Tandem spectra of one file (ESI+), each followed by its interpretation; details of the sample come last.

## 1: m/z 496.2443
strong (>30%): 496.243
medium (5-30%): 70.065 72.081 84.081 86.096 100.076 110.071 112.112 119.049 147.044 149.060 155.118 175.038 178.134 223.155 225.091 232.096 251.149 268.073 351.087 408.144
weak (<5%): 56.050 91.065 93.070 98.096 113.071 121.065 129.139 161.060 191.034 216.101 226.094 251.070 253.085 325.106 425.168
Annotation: C27H34N3O6+; most likely C27H33N3O6 as [M+H]+. No structure assigned. This scan alone may not settle the call. Confidence 0.81. tR 243 s.
Annotated peaks: 56.050 C3H6N+; 70.065 C4H8N+; 72.081 C4H10N+; 84.081 C5H10N+; 86.096 C5H12N+; 93.070 C7H9+; 98.096 C6H12N+; 100.076 C5H10NO+; 110.071 C5H8N3+; 112.112 C7H14N+; 113.071 C5H9N2O+; 119.049 C8H7O+; 121.065 C8H9O+; 129.139 C7H17N2+; 147.044 C9H7O2+; 149.060 C9H9O2+; 155.118 C8H15N2O+; 161.060 C10H9O2+; 175.038 C10H7O3+; 178.134 C10H16N3+; 191.034 C10H7O4+; 216.101 C13H14NO2+; 225.091 C15H13O2+; 232.096 C13H14NO3+; 251.070 C16H11O3+; 251.149 C11H23O6+; 253.085 C16H13O3+; 268.073 C16H12O4+•; 325.106 C19H17O5+ (C8H17N3O lost); 408.144 C23H22NO6+ (C4H12N2 lost); 496.243 C27H34N3O6+ (precursor)

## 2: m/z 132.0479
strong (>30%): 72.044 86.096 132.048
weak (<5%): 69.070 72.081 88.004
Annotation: Small ions: 72.044 C3H6NO+. No formula scored well. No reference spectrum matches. tR 244 s.

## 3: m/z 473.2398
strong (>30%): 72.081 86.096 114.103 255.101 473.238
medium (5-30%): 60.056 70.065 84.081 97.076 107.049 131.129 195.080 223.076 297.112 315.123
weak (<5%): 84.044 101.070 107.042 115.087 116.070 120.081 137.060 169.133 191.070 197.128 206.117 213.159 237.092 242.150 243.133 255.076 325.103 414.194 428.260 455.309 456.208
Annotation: C24H33N4O6+; most likely C24H32N4O6 as [M+H]+. No structure assigned. This scan alone may not settle the call. Confidence 0.87. tR 245 s.
Annotated peaks: 70.065 C4H8N+; 72.081 C4H10N+; 84.044 C4H6NO+; 84.081 C5H10N+; 86.096 C5H12N+; 97.076 C5H9N2+; 101.070 C4H9N2O+; 107.049 C7H7O+; 114.103 C5H12N3+; 116.070 C5H10NO2+; 120.081 C8H10N+; 131.129 C5H15N4+; 137.060 C8H9O2+; 169.133 C9H17N2O+; 191.070 C11H11O3+; 195.080 C14H11O+; 223.076 C15H11O2+; 243.133 C11H19N2O4+; 255.101 C16H15O3+; 297.112 C18H17O4+ (C6H16N4O2 lost); 315.123 C18H19O5+ (C6H14N4O lost); 473.238 C24H33N4O6+ (precursor)

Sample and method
Species: Mus musculus
Acquired on: Q Exactive
Preparation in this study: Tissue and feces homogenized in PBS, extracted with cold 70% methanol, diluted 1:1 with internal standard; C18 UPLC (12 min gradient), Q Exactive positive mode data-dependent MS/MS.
Extract: 70% methanol
Genotype: Baat knockout
Material: feces
Title: BAAT knockout mouse metabolome
